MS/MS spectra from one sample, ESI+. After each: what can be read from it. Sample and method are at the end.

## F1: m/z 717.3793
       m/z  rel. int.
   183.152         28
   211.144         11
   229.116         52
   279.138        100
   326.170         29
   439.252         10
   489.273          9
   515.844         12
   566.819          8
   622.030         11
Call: Tentatively CCC(C)C(NC(=O)C1CCCN1C(=O)C(CCC(=O)O)NC(=O)C(N)C(C)C)C(=O)N1CCCC1C(=O)NC(Cc1ccc(O)cc1)C(=O)O or a related isomer (C35H52N6O10, [M+H]+). It comes off at 200 s.
Chance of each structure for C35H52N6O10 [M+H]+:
- CCC(C)C(NC(=O)C1CCCN1C(=O)C(CCC(=O)O)NC(=O)C(N)C(C)C)C(=O)N1CCCC1C(=O)NC(Cc1ccc(O)cc1)C(=O)O 0.59
- none of these 0.41
Annotated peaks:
- m/z 439.252 C16H35N6O8+
- m/z 279.138 C19H19O2+
- m/z 229.116 C8H15N5O3+•
- m/z 211.144 C11H19N2O2+

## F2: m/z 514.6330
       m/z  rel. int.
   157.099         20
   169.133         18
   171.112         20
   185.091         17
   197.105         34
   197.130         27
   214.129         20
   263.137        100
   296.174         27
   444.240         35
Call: Unknown. It comes off at 228 s.

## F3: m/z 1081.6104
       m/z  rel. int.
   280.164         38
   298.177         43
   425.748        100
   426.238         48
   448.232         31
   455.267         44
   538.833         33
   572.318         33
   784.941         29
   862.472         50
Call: No annotation. It comes off at 264 s.

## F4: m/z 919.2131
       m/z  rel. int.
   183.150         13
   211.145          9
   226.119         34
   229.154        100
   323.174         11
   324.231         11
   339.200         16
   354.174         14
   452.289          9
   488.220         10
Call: No confident match or formula. It comes off at 294 s.

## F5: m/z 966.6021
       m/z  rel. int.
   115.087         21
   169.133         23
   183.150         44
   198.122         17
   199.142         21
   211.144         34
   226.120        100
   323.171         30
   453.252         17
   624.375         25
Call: Fragments with one fitting formula: 115.087 C5H11N2O+. It comes off at 303 s.

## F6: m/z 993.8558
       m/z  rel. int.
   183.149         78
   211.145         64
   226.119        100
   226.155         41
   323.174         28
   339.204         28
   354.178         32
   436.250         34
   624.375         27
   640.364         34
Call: No confident match or formula. It comes off at 305 s.

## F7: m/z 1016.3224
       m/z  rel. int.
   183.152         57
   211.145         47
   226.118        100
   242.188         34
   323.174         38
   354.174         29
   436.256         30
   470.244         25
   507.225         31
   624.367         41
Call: No confident match or formula. It comes off at 311 s.

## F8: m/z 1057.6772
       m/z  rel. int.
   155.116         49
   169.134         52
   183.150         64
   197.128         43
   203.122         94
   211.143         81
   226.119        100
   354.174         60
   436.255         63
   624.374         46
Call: Fragments with one fitting formula: 169.134 C9H17N2O+. It comes off at 313 s.

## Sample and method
Organism: Homo sapiens
Mass spectrometer: maXis
Sample metadata: extract: methanol-water (4:1); clinical group: healthy; material: breast milk; method: positive ESI, C18 RP-UPLC, maXis Impact, 5 uL injection
